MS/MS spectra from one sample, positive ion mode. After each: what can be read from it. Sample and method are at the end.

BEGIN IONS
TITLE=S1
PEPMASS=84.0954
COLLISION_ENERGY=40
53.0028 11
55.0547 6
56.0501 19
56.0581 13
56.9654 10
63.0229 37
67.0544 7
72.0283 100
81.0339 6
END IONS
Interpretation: Fragments with one fitting formula: 55.0547 C4H7+. The spectrum may be mixed. tR 0.2 min.

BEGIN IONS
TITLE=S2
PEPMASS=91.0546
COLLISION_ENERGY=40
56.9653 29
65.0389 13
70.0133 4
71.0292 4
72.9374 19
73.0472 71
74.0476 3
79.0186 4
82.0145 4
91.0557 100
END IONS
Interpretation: Likely siloxane background ion. The spectrum may be mixed. tR 0.2 min.

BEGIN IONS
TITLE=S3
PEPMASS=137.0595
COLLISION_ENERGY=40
67.9539 17
81.0706 32 C6H9+ (C2O2 lost)
91.0545 46 C7H7+ (CH2O2 lost)
91.0975 22
93.0706 100 C7H9+ (CO2 lost)
95.0861 44
96.0269 18
109.0387 17
END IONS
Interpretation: C8H9O2+; most likely C8H8O2 as [M+H]+. No structure assigned. A better scan would help confirm this. tR 0.2 min.
Possible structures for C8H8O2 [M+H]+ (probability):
Phenylacetic acid, O=C(O)Cc1ccccc1 (9%)
4-Methylbenzoic acid, Cc1ccc(C(=O)O)cc1 (7%)
o-Toluic acid, Cc1ccccc1C(=O)O (6%)
4,7-dihydro-3H-2-benzofuran-1-one, O=C1OCC2=C1CC=CC2 (6%)
none of these (72%)

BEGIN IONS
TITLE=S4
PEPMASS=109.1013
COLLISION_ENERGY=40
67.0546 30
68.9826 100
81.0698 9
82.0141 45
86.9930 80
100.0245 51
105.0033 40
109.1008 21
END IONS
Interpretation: Tentative composition C8H13+. Possibly formed in the source. Some main peaks are unassigned, so the spectrum may be mixed. tR 0.2 min.

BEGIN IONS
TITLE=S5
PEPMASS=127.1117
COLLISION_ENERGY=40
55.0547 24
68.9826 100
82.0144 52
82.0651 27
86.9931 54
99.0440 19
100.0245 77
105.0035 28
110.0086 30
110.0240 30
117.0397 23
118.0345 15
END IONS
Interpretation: Tentative composition C8H15O+. Another ion of the same compound would help confirm this. Some main peaks are unassigned, so the spectrum may be mixed. The spectrum may be mixed. tR 0.2 min.

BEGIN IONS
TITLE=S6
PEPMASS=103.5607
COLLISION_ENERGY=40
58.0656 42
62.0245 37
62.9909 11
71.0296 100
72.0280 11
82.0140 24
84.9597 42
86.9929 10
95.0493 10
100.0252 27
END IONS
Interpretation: No annotation. The spectrum may be mixed. tR 0.2 min.

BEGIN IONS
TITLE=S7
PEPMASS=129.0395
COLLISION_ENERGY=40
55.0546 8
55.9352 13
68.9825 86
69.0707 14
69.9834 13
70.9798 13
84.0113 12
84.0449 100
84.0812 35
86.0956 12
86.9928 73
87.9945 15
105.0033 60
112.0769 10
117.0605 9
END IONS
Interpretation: Reads as magnesium adduct ion (MgC4H9O3+). The spectrum may be mixed. tR 0.2 min.

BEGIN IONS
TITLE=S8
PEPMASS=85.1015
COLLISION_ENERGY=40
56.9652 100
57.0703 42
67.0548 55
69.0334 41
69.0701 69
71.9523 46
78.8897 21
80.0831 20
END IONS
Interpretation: Tentative composition C6H13+. The spectrum may be mixed. tR 0.2 min.

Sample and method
Organism: Homo sapiens
Instrument: Thermo Q Exactive HF-X Orbitrap
Genotype: non-targeting control shRNA
Material: gastric cancer cells
Strain: SNU-668 Erastin-resistant
Method: positive ion mode
This injection: sample source: NC6; treatment: Control
Study: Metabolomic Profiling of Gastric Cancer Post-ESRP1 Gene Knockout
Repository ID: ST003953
